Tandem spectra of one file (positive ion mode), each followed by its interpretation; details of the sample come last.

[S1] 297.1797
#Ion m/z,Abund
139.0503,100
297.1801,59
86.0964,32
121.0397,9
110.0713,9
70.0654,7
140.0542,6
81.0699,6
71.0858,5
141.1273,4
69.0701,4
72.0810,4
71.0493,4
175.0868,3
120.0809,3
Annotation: Best ion formula, uncertain: C15H25N2O4+. Another ion of the same compound would help confirm this. Estimated probability 0.82. Observed at 2.4 min.
Peak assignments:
  69.0701 = C5H9+
  70.0654 = C4H8N+
  71.0858 = C5H11+
  72.0810 = C4H10N+
  81.0699 = C6H9+
  86.0964 = C5H12N+
  121.0397 = C6H5N2O+
  139.0503 = C6H7N2O2+
  141.1273 = C9H17O+
  297.1801 = C15H25N2O4+ precursor

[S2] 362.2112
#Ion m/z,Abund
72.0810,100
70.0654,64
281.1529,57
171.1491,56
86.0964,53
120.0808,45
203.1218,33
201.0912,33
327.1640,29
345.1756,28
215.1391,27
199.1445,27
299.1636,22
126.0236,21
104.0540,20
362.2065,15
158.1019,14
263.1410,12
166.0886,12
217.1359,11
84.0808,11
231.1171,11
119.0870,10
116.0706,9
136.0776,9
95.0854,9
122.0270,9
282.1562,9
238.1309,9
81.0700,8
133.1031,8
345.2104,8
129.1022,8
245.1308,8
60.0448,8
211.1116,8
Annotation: C16H32N3O4S+; most likely C16H31N3O4S as [M+H]+. No structure assigned. This scan alone may not settle the call. Estimated probability 0.71. Observed at 2.4 min.
Peak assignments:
  60.0448 = C2H6NO+
  70.0654 = C4H8N+
  72.0810 = C4H10N+
  81.0700 = C6H9+
  84.0808 = C5H10N+
  86.0964 = C5H12N+
  95.0854 = C7H11+
  104.0540 = C4H10NS+
  116.0706 = C5H10NO2+
  120.0808 = C8H10N+
  122.0270 = C3H8NO2S+
  126.0236 = C5H6N2S+•
  129.1022 = C6H13N2O+
  166.0886 = C6H16NO2S+
  171.1491 = C9H19N2O+
  199.1445 = C10H19N2O2+
  203.1218 = C9H19N2OS+
  211.1116 = C7H19N2O3S+
  215.1391 = C10H19N2O3+
  217.1359 = C10H21N2OS+
  231.1171 = C10H19N2O2S+
  245.1308 = C11H21N2O2S+
  263.1410 = C11H23N2O3S+ (C5H9NO lost)
  281.1529 = C11H25N2O4S+ (C5H7N lost)
Ranked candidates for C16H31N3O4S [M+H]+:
  Met-Ile-Val, CCC(C)C(NC(=O)C(N)CCSC)C(=O)NC(C(=O)O)C(C)C, p=0.07
  Met-Leu-Val, CSCCC(N)C(=O)NC(CC(C)C)C(=O)NC(C(=O)O)C(C)C, p=0.06
  other, p=0.87

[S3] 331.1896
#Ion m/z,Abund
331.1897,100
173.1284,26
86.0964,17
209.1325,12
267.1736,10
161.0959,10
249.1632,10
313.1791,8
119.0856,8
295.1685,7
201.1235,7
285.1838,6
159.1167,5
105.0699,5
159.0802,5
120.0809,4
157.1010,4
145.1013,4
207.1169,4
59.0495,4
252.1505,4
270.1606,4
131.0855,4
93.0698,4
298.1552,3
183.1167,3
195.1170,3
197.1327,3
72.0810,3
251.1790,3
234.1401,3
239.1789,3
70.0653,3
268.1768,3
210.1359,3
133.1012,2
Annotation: Precursor loses H2O to 313.1791, 2 H2O to 295.1685, CH2O2 to 285.1838, CH2O2 + H2O to 267.1736. Low-mass fragments fit 159.1167 C12H15+, 157.1010 C12H13+, 145.1013 C11H13+, 133.1012 C10H13+, 131.0855 C10H11+, 120.0809 C8H10N+, 119.0856 C9H11+, 105.0699 C8H9+, 93.0698 C7H9+, 86.0964 C5H12N+, 72.0810 C4H10N+, 70.0653 C4H8N+, 59.0495 C3H7O+. Observed at 2.4 min.

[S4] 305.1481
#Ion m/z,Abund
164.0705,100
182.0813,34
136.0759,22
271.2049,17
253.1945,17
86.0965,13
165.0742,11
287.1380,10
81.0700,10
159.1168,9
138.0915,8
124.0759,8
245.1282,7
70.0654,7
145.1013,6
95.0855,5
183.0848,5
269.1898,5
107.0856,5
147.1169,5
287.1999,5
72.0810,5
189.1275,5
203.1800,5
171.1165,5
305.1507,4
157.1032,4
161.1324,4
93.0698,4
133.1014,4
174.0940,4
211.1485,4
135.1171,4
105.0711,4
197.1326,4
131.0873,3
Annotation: Precursor loses H2O to 287.1380. Low-mass fragments fit 159.1168 C12H15+, 147.1169 C11H15+, 145.1013 C11H13+, 107.0856 C8H11+, 95.0855 C7H11+, 86.0965 C5H12N+, 81.0700 C6H9+, 70.0654 C4H8N+. Tentative formulas, best first: C16H21N2O4+ (score 0.46, explains 77%). Observed at 2.4 min.

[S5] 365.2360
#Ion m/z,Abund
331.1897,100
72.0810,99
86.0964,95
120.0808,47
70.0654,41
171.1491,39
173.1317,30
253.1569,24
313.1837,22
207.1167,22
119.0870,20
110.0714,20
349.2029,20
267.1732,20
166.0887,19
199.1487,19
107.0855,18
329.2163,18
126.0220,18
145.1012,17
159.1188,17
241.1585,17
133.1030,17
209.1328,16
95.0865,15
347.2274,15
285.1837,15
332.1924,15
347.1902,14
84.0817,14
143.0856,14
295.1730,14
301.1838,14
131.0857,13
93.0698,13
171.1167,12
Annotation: Precursor loses H2O to 347.2274, 2 H2O to 329.2163. Low-mass fragments fit 171.1167 C13H15+, 145.1012 C11H13+, 143.0856 C11H11+, 131.0857 C10H11+, 120.0808 C8H10N+, 107.0855 C8H11+, 95.0865 C7H11+, 93.0698 C7H9+, 86.0964 C5H12N+, 84.0817 C5H10N+, 72.0810 C4H10N+, 70.0654 C4H8N+. Observed at 2.4 min.

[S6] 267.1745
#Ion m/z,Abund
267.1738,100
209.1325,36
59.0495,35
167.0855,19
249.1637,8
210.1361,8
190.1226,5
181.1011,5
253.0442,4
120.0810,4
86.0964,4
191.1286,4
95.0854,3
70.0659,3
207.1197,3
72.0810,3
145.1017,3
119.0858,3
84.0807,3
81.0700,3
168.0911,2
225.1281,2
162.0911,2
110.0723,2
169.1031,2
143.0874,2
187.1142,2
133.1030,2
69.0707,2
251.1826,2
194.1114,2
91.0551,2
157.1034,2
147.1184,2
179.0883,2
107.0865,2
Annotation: Precursor loses H2O to 249.1637. Low-mass fragments fit 145.1017 C11H13+, 119.0858 C9H11+, 107.0865 C8H11+, 95.0854 C7H11+, 91.0551 C7H7+, 86.0964 C5H12N+, 81.0700 C6H9+, 72.0810 C4H10N+, 69.0707 C5H9+, 59.0495 C3H7O+. Observed at 2.5 min.

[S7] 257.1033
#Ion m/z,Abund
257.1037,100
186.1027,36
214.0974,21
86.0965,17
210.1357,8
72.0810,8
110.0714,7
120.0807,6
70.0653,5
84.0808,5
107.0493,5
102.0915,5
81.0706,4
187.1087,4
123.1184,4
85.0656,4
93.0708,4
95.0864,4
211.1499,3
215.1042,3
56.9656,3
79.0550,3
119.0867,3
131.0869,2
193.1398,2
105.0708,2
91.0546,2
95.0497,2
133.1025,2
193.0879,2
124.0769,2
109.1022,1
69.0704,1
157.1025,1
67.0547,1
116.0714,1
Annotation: Likely Lumiflavin, Cc1cc2nc3c(O)nc(=O)nc-3n(C)c2cc1C (C13H12N4O2, [M+H]+). Class: Pteridines and derivatives. Estimated probability 0.75. Observed at 2.5 min.
Peak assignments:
  69.0704 = C5H9+
  70.0653 = C4H8N+
  79.0550 = C6H7+
  81.0706 = C6H9+
  85.0656 = C5H9O+
  91.0546 = C7H7+
  93.0708 = C7H9+
  95.0497 = C6H7O+
  105.0708 = C8H9+
  107.0493 = C7H7O+
  110.0714 = C5H8N3+
  119.0867 = C9H11+
  120.0807 = C8H10N+
  124.0769 = C7H10NO+
  186.1027 = C11H12N3+ (C2HNO2 lost)
  214.0974 = C12H12N3O+ (HNCO lost)
  257.1037 = C13H13N4O2+ precursor
Ranked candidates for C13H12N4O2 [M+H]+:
  Lumiflavin, Cc1cc2nc3c(O)nc(=O)nc-3n(C)c2cc1C, p=0.75
  other, p=0.25

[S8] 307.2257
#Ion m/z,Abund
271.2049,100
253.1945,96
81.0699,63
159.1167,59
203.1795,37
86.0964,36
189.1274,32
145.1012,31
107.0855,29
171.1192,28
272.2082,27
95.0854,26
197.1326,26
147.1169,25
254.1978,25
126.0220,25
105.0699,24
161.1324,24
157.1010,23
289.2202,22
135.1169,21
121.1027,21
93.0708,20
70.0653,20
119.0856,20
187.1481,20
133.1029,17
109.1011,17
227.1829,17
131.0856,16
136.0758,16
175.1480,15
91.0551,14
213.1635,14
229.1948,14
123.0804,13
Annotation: Precursor loses 2 H2O to 271.2049, 3 H2O to 253.1945. Low-mass fragments fit 161.1324 C12H17+, 159.1167 C12H15+, 147.1169 C11H15+, 145.1012 C11H13+, 135.1169 C10H15+, 131.0856 C10H11+, 119.0856 C9H11+, 109.1011 C8H13+, 107.0855 C8H11+, 105.0699 C8H9+, 95.0854 C7H11+, 93.0708 C7H9+, 91.0551 C7H7+, 86.0964 C5H12N+, 81.0699 C6H9+, 70.0653 C4H8N+. Observed at 2.5 min.

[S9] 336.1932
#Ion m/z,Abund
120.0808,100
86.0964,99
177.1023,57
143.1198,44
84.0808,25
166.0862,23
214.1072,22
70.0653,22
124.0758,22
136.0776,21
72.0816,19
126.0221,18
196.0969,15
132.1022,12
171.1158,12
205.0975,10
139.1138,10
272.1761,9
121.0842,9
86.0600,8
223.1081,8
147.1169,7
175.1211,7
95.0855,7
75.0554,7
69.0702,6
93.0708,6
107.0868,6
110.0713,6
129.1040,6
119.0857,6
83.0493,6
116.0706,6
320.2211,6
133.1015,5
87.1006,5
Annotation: [M+H]+ of C17H25N3O4; a weak lead is Gly-Leu-Phe, CC(C)CC(NC(=O)CN)C(=O)NC(Cc1ccccc1)C(=O)O or something close to it. Estimated probability 0.51. Observed at 2.5 min.
Peak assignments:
  69.0702 = C5H9+
  70.0653 = C4H8N+
  72.0816 = C4H10N+
  75.0554 = C2H7N2O+
  83.0493 = C5H7O+
  84.0808 = C5H10N+
  86.0600 = C4H8NO+
  86.0964 = C5H12N+
  93.0708 = C7H9+
  95.0855 = C7H11+
  110.0713 = C5H8N3+
  116.0706 = C5H10NO2+
  119.0857 = C9H11+
  120.0808 = C8H10N+
  124.0758 = C7H10NO+
  132.1022 = C6H14NO2+
  133.1015 = C10H13+
  147.1169 = C11H15+
  166.0862 = C9H12NO2+
  171.1158 = C13H15+
  177.1023 = C10H13N2O+
  196.0969 = C10H14NO3+
  205.0975 = C11H13N2O2+
  214.1072 = C10H16NO4+
  223.1081 = C11H15N2O3+
  272.1761 = C16H22N3O+ (CH2O2 + H2O lost)
Ranked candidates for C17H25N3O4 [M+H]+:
  Gly-Leu-Phe, CC(C)CC(NC(=O)CN)C(=O)NC(Cc1ccccc1)C(=O)O, p=0.28
  Gly-Phe-Leu, CC(C)CC(NC(=O)C(Cc1ccccc1)NC(=O)CN)C(=O)O, p=0.05
  Gly-Phe-Ile, CCC(C)C(NC(=O)C(Cc1ccccc1)NC(=O)CN)C(=O)O, p=0.05
  Gly-Ile-Phe, CCC(C)C(NC(=O)CN)C(=O)NC(Cc1ccccc1)C(=O)O, p=0.05
  other, p=0.57

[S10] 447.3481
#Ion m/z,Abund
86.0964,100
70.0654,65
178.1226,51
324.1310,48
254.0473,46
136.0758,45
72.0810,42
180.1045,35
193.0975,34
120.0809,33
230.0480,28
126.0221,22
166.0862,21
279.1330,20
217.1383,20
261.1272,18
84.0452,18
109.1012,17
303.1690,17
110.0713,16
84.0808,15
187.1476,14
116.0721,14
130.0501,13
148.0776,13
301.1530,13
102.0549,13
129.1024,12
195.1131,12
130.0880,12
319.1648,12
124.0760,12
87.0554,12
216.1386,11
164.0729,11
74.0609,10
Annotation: Low-mass fragments fit 130.0501 C5H8NO3+, 120.0809 C8H10N+, 109.1012 C8H13+, 102.0549 C4H8NO2+, 87.0554 C3H7N2O+, 86.0964 C5H12N+, 84.0808 C5H10N+, 84.0452 C4H6NO+, 74.0609 C3H8NO+, 72.0810 C4H10N+, 70.0654 C4H8N+. Observed at 2.5 min.

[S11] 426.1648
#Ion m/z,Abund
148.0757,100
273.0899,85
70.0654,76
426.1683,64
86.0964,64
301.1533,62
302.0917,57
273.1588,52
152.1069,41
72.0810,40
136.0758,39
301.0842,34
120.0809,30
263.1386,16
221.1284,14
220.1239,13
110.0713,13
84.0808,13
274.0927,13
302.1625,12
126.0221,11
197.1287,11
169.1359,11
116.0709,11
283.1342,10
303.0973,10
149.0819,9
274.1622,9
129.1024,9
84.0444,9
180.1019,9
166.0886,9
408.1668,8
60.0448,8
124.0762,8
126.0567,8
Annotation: Low-mass fragments fit 120.0809 C8H10N+, 116.0709 C5H10NO2+, 86.0964 C5H12N+, 84.0808 C5H10N+, 84.0444 C4H6NO+, 72.0810 C4H10N+, 70.0654 C4H8N+, 60.0448 C2H6NO+. Tentative formulas, best first: C22H24N3O6+ (score 0.32, explains 97%). Observed at 2.5 min.

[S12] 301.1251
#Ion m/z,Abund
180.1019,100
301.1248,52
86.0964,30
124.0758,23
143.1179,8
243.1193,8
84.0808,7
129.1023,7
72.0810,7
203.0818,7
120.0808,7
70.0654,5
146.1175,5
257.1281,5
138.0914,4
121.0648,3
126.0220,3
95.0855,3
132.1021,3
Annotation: Low-mass fragments fit 120.0808 C8H10N+, 86.0964 C5H12N+, 84.0808 C5H10N+, 72.0810 C4H10N+, 70.0654 C4H8N+. Observed at 2.5 min.

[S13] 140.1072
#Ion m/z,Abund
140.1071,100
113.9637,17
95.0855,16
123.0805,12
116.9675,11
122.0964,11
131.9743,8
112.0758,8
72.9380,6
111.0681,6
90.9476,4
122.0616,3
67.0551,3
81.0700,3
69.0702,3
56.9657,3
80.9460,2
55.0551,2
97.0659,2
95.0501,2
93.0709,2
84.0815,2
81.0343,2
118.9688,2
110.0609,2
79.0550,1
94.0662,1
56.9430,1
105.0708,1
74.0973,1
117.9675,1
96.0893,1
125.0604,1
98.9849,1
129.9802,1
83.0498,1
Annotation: Ion formula C8H14NO+; adduct and structure open. Estimated probability 0.91. Observed at 2.5 min.
Peak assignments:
  55.0551 = C4H7+ (C4H7NO lost)
  67.0551 = C5H7+ (C3H7NO lost)
  69.0702 = C5H9+ (C3H5NO lost)
  74.0973 = C4H12N+ (C4H2O lost)
  79.0550 = C6H7+ (C2H7NO lost)
  81.0343 = C5H5O+ (C3H9N lost)
  81.0700 = C6H9+ (C2H5NO lost)
  83.0498 = C5H7O+ (C3H7N lost)
  84.0815 = C5H10N+ (C3H4O lost)
  93.0709 = C7H9+ (CH5NO lost)
  94.0662 = C6H8N+ (C2H6O lost)
  95.0501 = C6H7O+ (C2H7N lost)
  95.0855 = C7H11+ (CH3NO lost)
  97.0659 = C6H9O+ (C2H5N lost)
  105.0708 = C8H9+ (H2O + NH3 lost)
  110.0609 = C6H8NO+ (C2H6 lost)
  112.0758 = C6H10NO+ (C2H4 lost)
  122.0964 = C8H12N+ (H2O lost)
  123.0805 = C8H11O+ (NH3 lost)
  140.1071 = C8H14NO+ precursor

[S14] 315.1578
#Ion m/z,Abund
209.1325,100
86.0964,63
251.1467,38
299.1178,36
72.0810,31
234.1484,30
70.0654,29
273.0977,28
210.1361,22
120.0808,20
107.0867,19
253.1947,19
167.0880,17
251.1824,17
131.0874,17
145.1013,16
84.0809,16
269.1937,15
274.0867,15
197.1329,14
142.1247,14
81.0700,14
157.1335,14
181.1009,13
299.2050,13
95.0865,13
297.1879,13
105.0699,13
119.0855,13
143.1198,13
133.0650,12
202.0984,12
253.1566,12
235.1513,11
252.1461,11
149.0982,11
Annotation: Low-mass fragments fit 145.1013 C11H13+, 120.0808 C8H10N+, 119.0855 C9H11+, 107.0867 C8H11+, 105.0699 C8H9+, 95.0865 C7H11+, 86.0964 C5H12N+, 84.0809 C5H10N+, 81.0700 C6H9+, 72.0810 C4H10N+, 70.0654 C4H8N+. Observed at 2.5 min.

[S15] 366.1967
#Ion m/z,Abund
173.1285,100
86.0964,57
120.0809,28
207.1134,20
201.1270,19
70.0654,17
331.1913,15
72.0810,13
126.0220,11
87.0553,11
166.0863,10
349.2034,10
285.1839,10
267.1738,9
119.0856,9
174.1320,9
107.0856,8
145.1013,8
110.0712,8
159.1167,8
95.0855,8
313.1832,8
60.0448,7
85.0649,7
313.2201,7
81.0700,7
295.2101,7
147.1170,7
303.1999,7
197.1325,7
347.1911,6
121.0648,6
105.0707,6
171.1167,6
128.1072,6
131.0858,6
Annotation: Low-mass fragments fit 171.1167 C13H15+, 159.1167 C12H15+, 147.1170 C11H15+, 145.1013 C11H13+, 131.0858 C10H11+, 120.0809 C8H10N+, 119.0856 C9H11+, 107.0856 C8H11+, 105.0707 C8H9+, 95.0855 C7H11+, 87.0553 C3H7N2O+, 86.0964 C5H12N+, 81.0700 C6H9+, 72.0810 C4H10N+, 70.0654 C4H8N+, 60.0448 C2H6NO+. Observed at 2.5 min.

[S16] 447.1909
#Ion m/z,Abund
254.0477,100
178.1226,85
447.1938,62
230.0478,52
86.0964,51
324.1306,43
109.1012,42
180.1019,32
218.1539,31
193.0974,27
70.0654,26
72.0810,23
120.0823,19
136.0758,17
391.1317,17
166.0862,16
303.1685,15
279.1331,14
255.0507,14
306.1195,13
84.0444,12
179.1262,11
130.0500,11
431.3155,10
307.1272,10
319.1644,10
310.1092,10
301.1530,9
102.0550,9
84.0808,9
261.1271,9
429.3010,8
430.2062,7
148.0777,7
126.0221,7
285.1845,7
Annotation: Low-mass fragments fit 130.0500 C5H8NO3+, 109.1012 C8H13+, 102.0550 C4H8NO2+, 86.0964 C5H12N+, 84.0808 C5H10N+, 84.0444 C4H6NO+, 72.0810 C4H10N+, 70.0654 C4H8N+. Observed at 2.5 min.

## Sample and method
Species: Mus musculus
Acquired on: Q-Exactive
Study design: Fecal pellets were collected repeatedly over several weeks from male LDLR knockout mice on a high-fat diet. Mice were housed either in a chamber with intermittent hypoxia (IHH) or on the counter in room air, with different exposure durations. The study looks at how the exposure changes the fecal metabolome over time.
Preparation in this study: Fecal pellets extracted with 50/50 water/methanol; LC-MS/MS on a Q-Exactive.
Material: feces
Cage: 5
Genotype: LDLR knockout
Medium: high-fat diet
Treatment: intermittent hypoxia (IHH)
Dose: 6 weeks
Time: collection 6
Latitude and longitude as deposited: 32.84 N, 117.26 W
Extract: 50/50 water/methanol
Setting: In chamber
Data set: Mouse Fecal Metabolites
Tags: Mouse, Fecal, Feces
